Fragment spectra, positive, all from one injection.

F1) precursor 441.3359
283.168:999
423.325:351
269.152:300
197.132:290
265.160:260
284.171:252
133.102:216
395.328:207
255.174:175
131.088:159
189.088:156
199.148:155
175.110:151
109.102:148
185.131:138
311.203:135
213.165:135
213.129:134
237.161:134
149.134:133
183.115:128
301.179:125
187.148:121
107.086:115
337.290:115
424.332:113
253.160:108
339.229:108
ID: Tentative composition C29H45O3+. tR 4.7 min.
Peak formulas, by exact mass: m/z 107.086 C8H11+ | m/z 109.102 C8H13+ | m/z 133.102 C10H13+ | m/z 187.148 C14H19+ | m/z 197.132 C15H17+ | m/z 199.148 C15H19+ | m/z 213.129 C15H17O+ | m/z 253.160 C18H21O+ | m/z 255.174 C18H23O+ | m/z 283.168 C19H23O2+ | m/z 301.179 C19H25O3+ | m/z 337.290 C25H37+ | m/z 423.325 C29H43O2+ (loss of H2O) | m/z 424.332 C29H44O2+•

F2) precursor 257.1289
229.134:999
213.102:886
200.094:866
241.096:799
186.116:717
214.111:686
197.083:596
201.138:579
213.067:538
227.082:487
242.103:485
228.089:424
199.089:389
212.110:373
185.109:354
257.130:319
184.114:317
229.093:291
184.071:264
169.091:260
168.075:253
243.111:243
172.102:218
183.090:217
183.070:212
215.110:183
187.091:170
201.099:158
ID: Tentative composition C15H17N2O2+. tR 4.2 min.

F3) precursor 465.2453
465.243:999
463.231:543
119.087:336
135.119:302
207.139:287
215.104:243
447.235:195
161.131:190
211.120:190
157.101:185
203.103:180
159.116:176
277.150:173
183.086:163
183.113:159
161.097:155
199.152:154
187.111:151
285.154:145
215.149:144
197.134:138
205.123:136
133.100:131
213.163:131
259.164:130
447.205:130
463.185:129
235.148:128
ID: Tentative composition C23H38NaO8+. tR 4.0 min.
Peak formulas, by exact mass: m/z 157.101 C12H13+ | m/z 159.116 C12H15+ | m/z 161.097 C11H13O+ | m/z 183.086 C6H15O6+ | m/z 187.111 C13H15O+ | m/z 197.134 C15H17+ | m/z 205.123 C13H17O2+ | m/z 207.139 C13H19O2+ | m/z 215.104 C12H16NaO2+ | m/z 235.148 C18H19+ | m/z 285.154 C11H25O8+ | m/z 447.235 C23H36NaO7+ (loss of H2O) | m/z 465.243 C23H38NaO8+ (precursor)

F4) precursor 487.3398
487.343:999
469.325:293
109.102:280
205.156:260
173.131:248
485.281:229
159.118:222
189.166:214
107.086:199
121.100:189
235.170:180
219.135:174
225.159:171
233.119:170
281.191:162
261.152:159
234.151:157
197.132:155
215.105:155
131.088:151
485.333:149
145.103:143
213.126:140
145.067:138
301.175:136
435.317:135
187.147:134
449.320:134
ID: Tentative composition C30H47O5+. tR 4.7 min.

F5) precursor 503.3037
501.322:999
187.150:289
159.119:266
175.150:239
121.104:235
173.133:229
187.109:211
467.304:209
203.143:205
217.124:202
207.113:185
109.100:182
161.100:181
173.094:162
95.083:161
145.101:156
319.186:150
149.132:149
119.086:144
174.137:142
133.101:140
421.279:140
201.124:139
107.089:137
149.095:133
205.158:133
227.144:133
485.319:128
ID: Small ions: 173.133 C13H17+, 149.132 C11H17+, 145.101 C11H13+, 133.101 C10H13+, 119.086 C9H11+. tR 4.4 min.

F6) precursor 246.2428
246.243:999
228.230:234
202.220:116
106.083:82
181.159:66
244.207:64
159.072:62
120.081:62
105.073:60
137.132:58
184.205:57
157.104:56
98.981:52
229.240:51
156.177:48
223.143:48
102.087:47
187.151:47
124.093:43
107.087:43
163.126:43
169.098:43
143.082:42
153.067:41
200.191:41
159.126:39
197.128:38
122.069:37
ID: Tentative composition C14H32NO2+. tR 4.3 min.

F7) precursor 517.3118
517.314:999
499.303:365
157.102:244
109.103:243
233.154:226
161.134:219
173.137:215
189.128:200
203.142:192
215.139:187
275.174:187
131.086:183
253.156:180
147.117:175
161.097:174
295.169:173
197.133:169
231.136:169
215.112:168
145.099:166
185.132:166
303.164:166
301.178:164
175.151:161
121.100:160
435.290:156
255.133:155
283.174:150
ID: Tentative composition C28H46NaO7+. A better scan would help confirm this. tR 3.9 min.
Peak formulas, by exact mass: m/z 121.100 C9H13+ | m/z 131.086 C10H11+ | m/z 147.117 C11H15+ | m/z 157.102 C12H13+ | m/z 185.132 C14H17+ | m/z 189.128 C13H17O+ | m/z 197.133 C15H17+ | m/z 203.142 C14H19O+ | m/z 231.136 C13H20NaO2+ | m/z 233.154 C15H21O2+ | m/z 253.156 C16H22NaO+ | m/z 283.174 C12H27O7+ | m/z 301.178 C17H26NaO3+ | m/z 499.303 C28H44NaO6+ (loss of H2O) | m/z 517.314 C28H46NaO7+ (precursor)

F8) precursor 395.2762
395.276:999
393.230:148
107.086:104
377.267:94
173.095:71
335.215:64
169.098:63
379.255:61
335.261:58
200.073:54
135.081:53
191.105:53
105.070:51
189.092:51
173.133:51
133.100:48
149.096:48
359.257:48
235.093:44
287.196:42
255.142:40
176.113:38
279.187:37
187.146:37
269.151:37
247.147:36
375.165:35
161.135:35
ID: Ion formula C21H40NaO5+; adduct and structure open. This ion alone may not settle the call. tR 4.1 min.

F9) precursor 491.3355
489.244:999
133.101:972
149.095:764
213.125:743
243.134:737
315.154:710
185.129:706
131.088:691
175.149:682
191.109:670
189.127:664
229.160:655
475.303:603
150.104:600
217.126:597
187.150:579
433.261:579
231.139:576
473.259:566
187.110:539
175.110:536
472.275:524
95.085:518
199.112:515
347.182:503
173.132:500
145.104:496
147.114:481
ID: Tentative composition C29H47O6+. tR 4.0 min.

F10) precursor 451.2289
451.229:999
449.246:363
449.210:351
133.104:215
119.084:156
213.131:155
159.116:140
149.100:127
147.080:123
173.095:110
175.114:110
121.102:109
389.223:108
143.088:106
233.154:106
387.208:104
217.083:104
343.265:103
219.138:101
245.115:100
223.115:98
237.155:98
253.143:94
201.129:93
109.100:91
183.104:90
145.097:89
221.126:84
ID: Tentative composition C22H36NaO8+. A better scan would help confirm this. tR 3.9 min.

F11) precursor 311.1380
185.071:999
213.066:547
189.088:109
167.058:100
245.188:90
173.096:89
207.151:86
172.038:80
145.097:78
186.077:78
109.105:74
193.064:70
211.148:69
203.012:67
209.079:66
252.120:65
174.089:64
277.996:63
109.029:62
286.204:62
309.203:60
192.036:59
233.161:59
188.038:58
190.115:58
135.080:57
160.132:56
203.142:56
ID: Likely formula C18H18N2O3 ([M+H]+, ion C18H19N2O3+). tR 4.3 min.
Peak formulas, by exact mass: m/z 109.029 C6H5O2+ | m/z 135.080 C9H11O+ | m/z 145.097 C6H13N2O2+ | m/z 173.096 C12H13O+ | m/z 185.071 C11H9N2O+ | m/z 193.064 C14H9O+ | m/z 211.148 C16H19+ (loss of C2N2O3) | m/z 213.066 C12H9N2O2+ (loss of C6H10O)

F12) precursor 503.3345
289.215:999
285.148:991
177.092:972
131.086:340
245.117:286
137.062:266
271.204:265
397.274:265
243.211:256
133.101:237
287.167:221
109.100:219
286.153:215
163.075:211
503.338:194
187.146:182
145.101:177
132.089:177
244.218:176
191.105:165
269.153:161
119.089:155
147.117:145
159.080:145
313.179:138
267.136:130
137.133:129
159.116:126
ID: Ion formula C30H47O6+; adduct and structure open. A better scan would help confirm this. tR 3.8 min.
Peak formulas, by exact mass: m/z 109.100 C8H13+ | m/z 131.086 C10H11+ | m/z 133.101 C10H13+ | m/z 137.133 C10H17+ | m/z 145.101 C11H13+ | m/z 147.117 C11H15+ | m/z 159.080 C11H11O+ | m/z 159.116 C12H15+ | m/z 163.075 C10H11O2+ | m/z 177.092 C11H13O2+ | m/z 243.211 C18H27+ | m/z 244.218 C18H28+• | m/z 245.117 C15H17O3+ | m/z 269.153 C18H21O2+ | m/z 285.148 C18H21O3+ | m/z 289.215 C19H29O2+ | m/z 313.179 C20H25O3+ | m/z 397.274 C26H37O3+ | m/z 503.338 C30H47O6+ (precursor)

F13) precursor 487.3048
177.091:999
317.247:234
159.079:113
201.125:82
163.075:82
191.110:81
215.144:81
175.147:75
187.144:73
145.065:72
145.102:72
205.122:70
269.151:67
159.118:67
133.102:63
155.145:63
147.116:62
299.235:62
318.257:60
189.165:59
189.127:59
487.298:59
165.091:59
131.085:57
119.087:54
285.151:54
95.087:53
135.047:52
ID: Ion formula C29H43O6+; adduct and structure open. A better scan would help confirm this. tR 4.8 min.
Peak formulas, by exact mass: m/z 131.085 C10H11+ | m/z 133.102 C10H13+ | m/z 145.065 C10H9O+ | m/z 145.102 C11H13+ | m/z 147.116 C11H15+ | m/z 163.075 C10H11O2+ | m/z 165.091 C10H13O2+ | m/z 177.091 C11H13O2+ | m/z 189.127 C13H17O+ | m/z 189.165 C14H21+ | m/z 205.122 C13H17O2+ | m/z 215.144 C15H19O+ | m/z 317.247 C21H33O2+

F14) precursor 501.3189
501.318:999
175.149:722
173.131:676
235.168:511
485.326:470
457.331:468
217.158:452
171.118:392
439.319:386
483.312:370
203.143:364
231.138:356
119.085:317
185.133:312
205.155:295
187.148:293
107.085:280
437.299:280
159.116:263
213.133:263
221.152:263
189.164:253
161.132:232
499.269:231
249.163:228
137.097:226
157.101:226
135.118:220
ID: Tentative composition C30H45O6+. tR 4.5 min.
Peak formulas, by exact mass: m/z 107.085 C8H11+ | m/z 119.085 C9H11+ | m/z 157.101 C12H13+ | m/z 159.116 C12H15+ | m/z 161.132 C12H17+ | m/z 175.149 C13H19+ | m/z 185.133 C14H17+ | m/z 187.148 C14H19+ | m/z 189.164 C14H21+ | m/z 203.143 C14H19O+ | m/z 217.158 C15H21O+ | m/z 231.138 C15H19O2+ | m/z 235.168 C15H23O2+ | m/z 249.163 C19H21+ | m/z 439.319 C29H43O3+ (loss of CH2O3) | m/z 457.331 C29H45O4+ (loss of CO2) | m/z 483.312 C30H43O5+ (loss of H2O) | m/z 501.318 C30H45O6+ (precursor)

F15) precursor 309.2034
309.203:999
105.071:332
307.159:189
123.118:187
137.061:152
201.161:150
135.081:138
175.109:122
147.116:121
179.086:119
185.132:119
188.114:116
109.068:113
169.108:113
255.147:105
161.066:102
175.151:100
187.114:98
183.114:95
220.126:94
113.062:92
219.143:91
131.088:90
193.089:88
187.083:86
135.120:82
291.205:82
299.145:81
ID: Small ions: 169.108 C7H13N4O+. tR 3.8 min.

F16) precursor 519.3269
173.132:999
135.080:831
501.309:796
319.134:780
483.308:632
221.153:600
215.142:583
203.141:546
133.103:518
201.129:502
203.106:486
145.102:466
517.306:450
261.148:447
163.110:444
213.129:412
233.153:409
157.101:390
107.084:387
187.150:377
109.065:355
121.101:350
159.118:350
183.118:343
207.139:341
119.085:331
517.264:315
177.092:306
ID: Tentative composition C29H47N2O4S+. A better scan would help confirm this. tR 4.0 min.

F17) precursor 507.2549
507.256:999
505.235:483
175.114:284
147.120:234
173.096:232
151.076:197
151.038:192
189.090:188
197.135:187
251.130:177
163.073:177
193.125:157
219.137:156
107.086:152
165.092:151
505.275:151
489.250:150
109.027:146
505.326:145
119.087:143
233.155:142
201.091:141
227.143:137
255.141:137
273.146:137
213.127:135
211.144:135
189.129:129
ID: Tentative composition C25H40NaO9+. A better scan would help confirm this. tR 3.9 min.

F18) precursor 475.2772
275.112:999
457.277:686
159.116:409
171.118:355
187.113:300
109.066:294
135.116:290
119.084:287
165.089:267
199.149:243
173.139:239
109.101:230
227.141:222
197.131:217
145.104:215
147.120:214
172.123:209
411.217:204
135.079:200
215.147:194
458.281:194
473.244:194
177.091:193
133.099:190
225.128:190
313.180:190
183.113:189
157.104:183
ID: Small ions: 109.101 C8H13+. tR 3.9 min.

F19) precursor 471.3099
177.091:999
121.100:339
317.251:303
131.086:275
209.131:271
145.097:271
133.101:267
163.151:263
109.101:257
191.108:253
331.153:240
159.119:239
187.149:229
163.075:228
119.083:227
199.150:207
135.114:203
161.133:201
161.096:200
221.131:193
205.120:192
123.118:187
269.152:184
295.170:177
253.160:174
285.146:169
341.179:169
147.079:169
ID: Tentative composition C29H43O5+. tR 4.8 min.

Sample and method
Organism: Atta texana
MS platform: maXis
Sample: setting: fungus garden layer C; extract: dichloromethane-methanol (2:1); material: fungus garden; method: C18 reversed phase LC, maXis Q-TOF, ESI positive
Study: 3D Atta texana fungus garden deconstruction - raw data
Keywords: Atta texana, Fungus-growing Atta texana
